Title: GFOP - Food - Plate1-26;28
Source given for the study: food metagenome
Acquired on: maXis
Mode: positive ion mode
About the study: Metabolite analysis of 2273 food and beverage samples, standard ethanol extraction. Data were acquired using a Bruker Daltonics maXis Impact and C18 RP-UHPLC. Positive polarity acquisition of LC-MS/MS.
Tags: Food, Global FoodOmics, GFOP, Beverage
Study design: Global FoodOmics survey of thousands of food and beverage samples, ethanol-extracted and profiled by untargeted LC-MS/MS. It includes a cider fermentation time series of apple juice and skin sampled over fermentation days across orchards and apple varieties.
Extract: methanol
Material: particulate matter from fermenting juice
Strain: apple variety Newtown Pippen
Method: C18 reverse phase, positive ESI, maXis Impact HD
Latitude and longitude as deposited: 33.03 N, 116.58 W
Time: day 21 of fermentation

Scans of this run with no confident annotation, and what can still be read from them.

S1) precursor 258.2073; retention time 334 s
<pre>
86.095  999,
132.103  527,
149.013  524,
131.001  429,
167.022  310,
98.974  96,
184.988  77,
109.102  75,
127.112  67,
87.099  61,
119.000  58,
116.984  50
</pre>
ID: Best ion formula, uncertain: C14H28NO3+. The call may need more than this one scan.

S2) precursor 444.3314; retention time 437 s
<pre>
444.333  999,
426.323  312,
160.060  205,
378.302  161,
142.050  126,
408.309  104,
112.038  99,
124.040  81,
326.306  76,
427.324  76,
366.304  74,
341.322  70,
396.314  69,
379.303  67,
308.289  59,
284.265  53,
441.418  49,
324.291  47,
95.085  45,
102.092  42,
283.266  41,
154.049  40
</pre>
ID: Mass differences fit 2 H2O to 408.309. By mass alone: 142.050 C6H8NO3+, 102.092 C5H12NO+. No confident formula. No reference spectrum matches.

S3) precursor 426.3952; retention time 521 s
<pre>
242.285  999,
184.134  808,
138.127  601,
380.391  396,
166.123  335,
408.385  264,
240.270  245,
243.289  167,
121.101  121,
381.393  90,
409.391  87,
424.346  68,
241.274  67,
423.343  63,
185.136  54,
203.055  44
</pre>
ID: By mass alone: 138.127 C9H16N+, 121.101 C9H13+. No confident formula. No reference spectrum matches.

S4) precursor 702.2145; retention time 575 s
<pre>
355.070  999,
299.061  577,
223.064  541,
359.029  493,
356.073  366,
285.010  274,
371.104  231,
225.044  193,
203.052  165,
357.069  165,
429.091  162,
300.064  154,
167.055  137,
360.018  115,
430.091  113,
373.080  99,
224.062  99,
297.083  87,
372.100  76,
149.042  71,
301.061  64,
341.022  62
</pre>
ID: Likely siloxane background ion. (p = 0.95)

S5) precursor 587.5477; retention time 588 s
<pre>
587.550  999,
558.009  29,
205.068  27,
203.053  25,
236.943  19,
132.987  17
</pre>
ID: The ion is C36H72N2NaO2+. Another ion of the same compound would help confirm this.

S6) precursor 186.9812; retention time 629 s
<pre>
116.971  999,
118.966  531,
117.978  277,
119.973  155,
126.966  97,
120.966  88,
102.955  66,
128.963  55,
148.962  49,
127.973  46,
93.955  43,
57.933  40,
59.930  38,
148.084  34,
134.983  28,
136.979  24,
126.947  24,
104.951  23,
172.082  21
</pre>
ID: Likely inorganic or metal-containing ion. (p = 0.80)

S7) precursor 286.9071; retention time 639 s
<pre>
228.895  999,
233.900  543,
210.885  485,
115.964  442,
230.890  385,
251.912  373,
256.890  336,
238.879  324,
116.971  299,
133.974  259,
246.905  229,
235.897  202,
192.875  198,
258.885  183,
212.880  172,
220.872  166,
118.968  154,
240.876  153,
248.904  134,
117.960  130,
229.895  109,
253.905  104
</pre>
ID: Likely inorganic or metal-containing ion. (p = 0.80)

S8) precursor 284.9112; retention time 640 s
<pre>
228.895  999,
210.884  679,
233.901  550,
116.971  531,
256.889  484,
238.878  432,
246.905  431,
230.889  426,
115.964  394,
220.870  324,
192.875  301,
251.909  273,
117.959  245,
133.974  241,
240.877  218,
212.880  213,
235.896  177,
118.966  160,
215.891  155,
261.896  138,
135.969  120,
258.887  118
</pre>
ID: Likely inorganic or metal-containing ion. (p = 0.80)

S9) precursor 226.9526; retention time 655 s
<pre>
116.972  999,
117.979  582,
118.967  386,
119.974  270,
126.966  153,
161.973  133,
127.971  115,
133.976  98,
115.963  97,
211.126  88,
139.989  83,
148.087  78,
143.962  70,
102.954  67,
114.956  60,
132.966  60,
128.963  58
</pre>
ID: Likely inorganic or metal-containing ion. (p = 0.80)

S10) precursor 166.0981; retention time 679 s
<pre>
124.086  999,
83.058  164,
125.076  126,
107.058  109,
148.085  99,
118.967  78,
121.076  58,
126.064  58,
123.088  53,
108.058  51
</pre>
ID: Ion C8H12N3O+, likely [M+H]+ of C8H11N3O; structure open. A better scan would help confirm this. (p = 0.84).
Chance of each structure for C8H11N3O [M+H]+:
N-(2,5-dimethylpyrimidin-4-yl)acetamide, CC(=O)Nc1nc(C)ncc1C (in silico) (8%)
CC(=O)Nc1cnc(C)nc1C (in silico) (4%)
CC(=O)Nc1nc(C)cnc1C (in silico) (3%)
none of these (85%)
Peak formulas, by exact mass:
m/z 124.086 C6H10N3+
m/z 121.076 C7H9N2+

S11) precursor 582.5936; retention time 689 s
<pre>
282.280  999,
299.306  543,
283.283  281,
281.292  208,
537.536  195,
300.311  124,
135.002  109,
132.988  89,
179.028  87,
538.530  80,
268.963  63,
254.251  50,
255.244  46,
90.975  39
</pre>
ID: Likely N-[2-(hexadecanoylamino)ethyl]octadecanamide, CCCCCCCCCCCCCCCCCC(=O)NCCNC(=O)CCCCCCCCCCCCCCC or a close isomer (C36H72N2O2, [M+NH4]+). (p = 0.70).
Chance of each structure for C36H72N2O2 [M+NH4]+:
N-[2-(hexadecanoylamino)ethyl]octadecanamide, CCCCCCCCCCCCCCCCCC(=O)NCCNC(=O)CCCCCCCCCCCCCCC (70%)
none of these (30%)
Peak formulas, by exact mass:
m/z 538.530 C33H68N3O2+
m/z 537.536 C34H69N2O2+
m/z 299.306 C18H39N2O+
m/z 282.280 C18H36NO+

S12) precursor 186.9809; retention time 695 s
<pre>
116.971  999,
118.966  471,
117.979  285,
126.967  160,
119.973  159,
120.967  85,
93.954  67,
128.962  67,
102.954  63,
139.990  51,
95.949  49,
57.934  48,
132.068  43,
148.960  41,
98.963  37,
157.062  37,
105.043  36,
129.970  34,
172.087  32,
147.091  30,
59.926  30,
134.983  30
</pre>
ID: Likely inorganic or metal-containing ion. (p = 0.80)

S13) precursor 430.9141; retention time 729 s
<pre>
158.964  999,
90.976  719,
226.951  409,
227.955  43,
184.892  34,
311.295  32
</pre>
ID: Probably not a sample metabolite as such: salt cluster ion, C6H6O12Na7+. (p = 0.84)

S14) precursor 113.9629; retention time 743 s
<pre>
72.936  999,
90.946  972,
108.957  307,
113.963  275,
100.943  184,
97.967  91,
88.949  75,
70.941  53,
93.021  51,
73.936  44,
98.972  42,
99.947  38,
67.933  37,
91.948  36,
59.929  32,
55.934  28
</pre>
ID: Likely inorganic or metal-containing ion. (p = 0.80)
